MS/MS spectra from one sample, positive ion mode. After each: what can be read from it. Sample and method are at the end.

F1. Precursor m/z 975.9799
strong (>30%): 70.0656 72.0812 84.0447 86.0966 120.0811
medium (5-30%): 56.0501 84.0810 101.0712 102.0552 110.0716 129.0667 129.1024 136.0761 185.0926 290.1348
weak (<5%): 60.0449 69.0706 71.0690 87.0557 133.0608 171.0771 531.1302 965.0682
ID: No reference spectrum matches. No confident formula. By mass alone: 136.0761 C8H10NO+, 129.1024 C6H13N2O+, 120.0811 C8H10N+, 110.0716 C5H8N3+, 102.0552 C4H8NO2+, 101.0712 C4H9N2O+, 86.0966 C5H12N+, 84.0810 C5H10N+, 84.0447 C4H6NO+, 72.0812 C4H10N+, 70.0656 C4H8N+, 56.0501 C3H6N+. Commonly read as 120.0811 (phenylalanine immonium), 86.0966 (leucine or isoleucine immonium), 84.0810 (lysine or pipecolate immonium), though other structures fit. Elutes at 5.3 min.

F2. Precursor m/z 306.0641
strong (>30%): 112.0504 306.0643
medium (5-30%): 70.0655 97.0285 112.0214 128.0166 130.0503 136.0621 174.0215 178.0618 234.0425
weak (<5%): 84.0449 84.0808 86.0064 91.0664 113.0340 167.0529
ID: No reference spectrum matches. Formula candidates: C14H13ClN3O3+, score 0.48. Losses from the precursor: C5H8O4 to 174.0215. By mass alone: 136.0621 C5H6N5+, 130.0503 C5H8NO3+, 112.0504 C4H6N3O+, 97.0285 C5H5O2+, 84.0808 C5H10N+, 84.0449 C4H6NO+, 70.0655 C4H8N+. Commonly read as 136.0621 (protonated adenine), 70.0655 (proline immonium), though other structures fit. Elutes at 0.6 min.

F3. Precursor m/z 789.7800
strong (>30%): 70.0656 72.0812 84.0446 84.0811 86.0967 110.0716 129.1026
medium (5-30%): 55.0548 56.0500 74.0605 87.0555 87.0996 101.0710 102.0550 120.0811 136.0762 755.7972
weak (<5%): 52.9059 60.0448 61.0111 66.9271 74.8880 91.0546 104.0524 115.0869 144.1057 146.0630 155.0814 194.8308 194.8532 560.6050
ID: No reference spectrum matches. No confident formula. By mass alone: 136.0762 C8H10NO+, 129.1026 C6H13N2O+, 120.0811 C8H10N+, 110.0716 C5H8N3+, 102.0550 C4H8NO2+, 101.0710 C4H9N2O+, 87.0555 C3H7N2O+, 86.0967 C5H12N+, 84.0811 C5H10N+, 84.0446 C4H6NO+, 74.0605 C3H8NO+, 72.0812 C4H10N+, 70.0656 C4H8N+, 56.0500 C3H6N+, 55.0548 C4H7+. Commonly read as 136.0762 (tyrosine immonium), 120.0811 (phenylalanine immonium), 110.0716 (histidine immonium), though other structures fit. Elutes at 4.5 min.

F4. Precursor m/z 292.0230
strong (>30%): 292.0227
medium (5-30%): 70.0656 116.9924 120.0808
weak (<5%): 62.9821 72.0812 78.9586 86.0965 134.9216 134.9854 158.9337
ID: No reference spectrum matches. No confident formula. By mass alone: 86.0965 C5H12N+, 72.0812 C4H10N+, 70.0656 C4H8N+. Commonly read as 70.0656 (proline immonium), though other structures fit. Elutes at 2.6 min.

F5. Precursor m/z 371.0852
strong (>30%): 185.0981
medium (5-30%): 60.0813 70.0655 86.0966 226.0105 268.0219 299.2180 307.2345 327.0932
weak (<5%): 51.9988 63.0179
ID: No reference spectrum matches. Formula candidates: C16H14F3N2O5+, score 0.49. By mass alone: 86.0966 C5H12N+, 70.0655 C4H8N+, 60.0813 C3H10N+. Elutes at 0.7 min.

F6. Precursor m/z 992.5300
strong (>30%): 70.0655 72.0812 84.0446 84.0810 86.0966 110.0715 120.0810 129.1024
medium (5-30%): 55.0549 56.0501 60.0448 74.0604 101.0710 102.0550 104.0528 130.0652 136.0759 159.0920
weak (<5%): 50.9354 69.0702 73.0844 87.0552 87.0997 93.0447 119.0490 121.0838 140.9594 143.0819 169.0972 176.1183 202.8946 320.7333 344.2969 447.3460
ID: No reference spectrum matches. No confident formula. By mass alone: 159.0920 C10H11N2+, 136.0759 C8H10NO+, 130.0652 C9H8N+, 129.1024 C6H13N2O+, 120.0810 C8H10N+, 110.0715 C5H8N3+, 102.0550 C4H8NO2+, 101.0710 C4H9N2O+, 86.0966 C5H12N+, 84.0810 C5H10N+, 84.0446 C4H6NO+, 74.0604 C3H8NO+, 72.0812 C4H10N+, 70.0655 C4H8N+, 60.0448 C2H6NO+, 56.0501 C3H6N+. Commonly read as 136.0759 (tyrosine immonium), 120.0810 (phenylalanine immonium), 110.0715 (histidine immonium), though other structures fit. Elutes at 4.5 min.

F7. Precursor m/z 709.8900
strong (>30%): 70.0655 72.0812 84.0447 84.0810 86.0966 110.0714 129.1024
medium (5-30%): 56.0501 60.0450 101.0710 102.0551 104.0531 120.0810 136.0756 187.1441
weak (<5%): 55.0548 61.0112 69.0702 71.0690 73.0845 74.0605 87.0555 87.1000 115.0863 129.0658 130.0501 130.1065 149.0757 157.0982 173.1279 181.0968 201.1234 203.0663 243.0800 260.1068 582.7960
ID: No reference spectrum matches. No confident formula. By mass alone: 136.0756 C8H10NO+, 129.1024 C6H13N2O+, 120.0810 C8H10N+, 110.0714 C5H8N3+, 102.0551 C4H8NO2+, 101.0710 C4H9N2O+, 86.0966 C5H12N+, 84.0810 C5H10N+, 84.0447 C4H6NO+, 72.0812 C4H10N+, 70.0655 C4H8N+, 60.0450 C2H6NO+, 56.0501 C3H6N+. Commonly read as 136.0756 (tyrosine immonium), 120.0810 (phenylalanine immonium), 110.0714 (histidine immonium), though other structures fit. Elutes at 3.7 min.

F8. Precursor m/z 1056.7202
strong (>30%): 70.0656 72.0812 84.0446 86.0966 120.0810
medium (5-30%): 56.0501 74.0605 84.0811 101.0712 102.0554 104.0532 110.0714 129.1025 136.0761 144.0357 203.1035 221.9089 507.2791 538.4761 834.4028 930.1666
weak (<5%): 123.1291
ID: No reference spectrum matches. No confident formula. By mass alone: 136.0761 C8H10NO+, 129.1025 C6H13N2O+, 120.0810 C8H10N+, 110.0714 C5H8N3+, 102.0554 C4H8NO2+, 101.0712 C4H9N2O+, 86.0966 C5H12N+, 84.0811 C5H10N+, 84.0446 C4H6NO+, 74.0605 C3H8NO+, 72.0812 C4H10N+, 70.0656 C4H8N+, 56.0501 C3H6N+. Commonly read as 120.0810 (phenylalanine immonium), 86.0966 (leucine or isoleucine immonium), 84.0446 (glutamate or glutamine fragment), though other structures fit. Elutes at 5.3 min.

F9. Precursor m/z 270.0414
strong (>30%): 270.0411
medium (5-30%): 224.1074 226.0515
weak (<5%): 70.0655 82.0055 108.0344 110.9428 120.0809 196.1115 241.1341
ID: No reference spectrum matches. No confident formula. Losses from the precursor: CO2 to 226.0515. By mass alone: 120.0809 C8H10N+. Commonly read as 120.0809 (phenylalanine immonium), though other structures fit. Elutes at 2.6 min.

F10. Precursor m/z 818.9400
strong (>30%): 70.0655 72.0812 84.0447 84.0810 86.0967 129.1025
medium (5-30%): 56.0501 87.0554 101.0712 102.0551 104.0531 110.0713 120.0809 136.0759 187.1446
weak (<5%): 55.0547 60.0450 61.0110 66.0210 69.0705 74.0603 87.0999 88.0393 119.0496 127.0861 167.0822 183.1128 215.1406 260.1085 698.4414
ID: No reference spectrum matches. No confident formula. By mass alone: 136.0759 C8H10NO+, 129.1025 C6H13N2O+, 120.0809 C8H10N+, 110.0713 C5H8N3+, 102.0551 C4H8NO2+, 101.0712 C4H9N2O+, 87.0554 C3H7N2O+, 86.0967 C5H12N+, 84.0810 C5H10N+, 84.0447 C4H6NO+, 72.0812 C4H10N+, 70.0655 C4H8N+, 56.0501 C3H6N+. Commonly read as 110.0713 (histidine immonium), 86.0967 (leucine or isoleucine immonium), 84.0810 (lysine or pipecolate immonium), though other structures fit. Elutes at 3.7 min.

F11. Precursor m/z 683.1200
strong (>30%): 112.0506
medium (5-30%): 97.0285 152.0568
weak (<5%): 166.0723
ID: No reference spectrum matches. No confident formula. By mass alone: 112.0506 C4H6N3O+, 97.0285 C5H5O2+. Elutes at 0.4 min.

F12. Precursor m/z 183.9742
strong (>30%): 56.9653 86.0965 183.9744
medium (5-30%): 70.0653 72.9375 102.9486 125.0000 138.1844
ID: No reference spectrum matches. No confident formula. Elutes at 1.2 min.

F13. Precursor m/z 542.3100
strong (>30%): 88.0396 [C3H6NO2+] 106.0499 [C3H8NO3+] 155.0107 [C3H8O5P+] 339.2896 [C21H39O3+]
medium (5-30%): 55.0308 60.0450 [C2H6NO+] 67.0548 [C5H7+] 69.0702 [C5H9+] 81.0704 [C6H9+] 83.0859 [C6H11+] 93.0700 [C7H9+] 95.0858 [C7H11+] 97.1012 [C7H13+] 104.1068 [C5H14NO+] 121.1018 [C9H13+] 135.1170 [C10H15+] 166.8154 173.0222 [C3H10O6P+] 184.0734 [C5H15NO4P+] 247.2435 265.2538 [C18H33O+] 303.7141 332.7826 340.2910 357.3006 [C21H41O4+] 419.2561 [C21H40O6P+] 492.2004
weak (<5%): 98.9843 [H4O4P+] 129.0119
ID: Tentatively the lipid LPS 18:0;O (C24H48NO10P, [M+H]+). Estimated probability 0.63. Elutes at 5.4 min.

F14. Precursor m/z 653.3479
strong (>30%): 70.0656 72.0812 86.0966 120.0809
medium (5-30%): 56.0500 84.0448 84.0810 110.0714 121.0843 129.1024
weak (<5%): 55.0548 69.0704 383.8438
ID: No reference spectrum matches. No confident formula. By mass alone: 129.1024 C6H13N2O+, 120.0809 C8H10N+, 110.0714 C5H8N3+, 86.0966 C5H12N+, 84.0810 C5H10N+, 84.0448 C4H6NO+, 72.0812 C4H10N+, 70.0656 C4H8N+, 56.0500 C3H6N+. Commonly read as 120.0809 (phenylalanine immonium), 110.0714 (histidine immonium), 86.0966 (leucine or isoleucine immonium), though other structures fit. Elutes at 4.3 min.

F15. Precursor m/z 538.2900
strong (>30%): 104.1071 [C5H14NO+] 184.0736
medium (5-30%): 60.0914 86.0967 [C5H12N+] 126.9295 146.9824 [C2H5NaO4P+] 246.8975 289.2976 440.0239 479.2166 [C23H37NaO7P+ loss of C3H9N]
ID: Likely formula C26H46NO7P ([M+Na]+, ion C26H46NNaO7P+). Class: Glycerophospholipids. Estimated probability 0.78. Elutes at 5.5 min.

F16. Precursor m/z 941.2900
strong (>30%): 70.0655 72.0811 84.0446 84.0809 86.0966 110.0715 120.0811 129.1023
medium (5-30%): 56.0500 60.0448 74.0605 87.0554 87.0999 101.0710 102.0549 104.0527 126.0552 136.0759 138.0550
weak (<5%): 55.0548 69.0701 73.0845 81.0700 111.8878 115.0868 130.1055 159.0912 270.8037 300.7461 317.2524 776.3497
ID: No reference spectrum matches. No confident formula. By mass alone: 138.0550 C7H8NO2+, 136.0759 C8H10NO+, 129.1023 C6H13N2O+, 126.0552 C6H8NO2+, 120.0811 C8H10N+, 110.0715 C5H8N3+, 102.0549 C4H8NO2+, 101.0710 C4H9N2O+, 87.0554 C3H7N2O+, 86.0966 C5H12N+, 84.0809 C5H10N+, 84.0446 C4H6NO+, 74.0605 C3H8NO+, 72.0811 C4H10N+, 70.0655 C4H8N+, 60.0448 C2H6NO+, 56.0500 C3H6N+. Commonly read as 136.0759 (tyrosine immonium), 120.0811 (phenylalanine immonium), 110.0715 (histidine immonium), though other structures fit. Elutes at 5.1 min.

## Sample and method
Organism: Mus musculus
MS platform: Q Exactive
Preparation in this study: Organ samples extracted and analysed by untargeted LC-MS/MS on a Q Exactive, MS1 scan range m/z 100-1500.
Sex: female
Dataset: ABX 3D Mouse Plates 22-28
MassIVE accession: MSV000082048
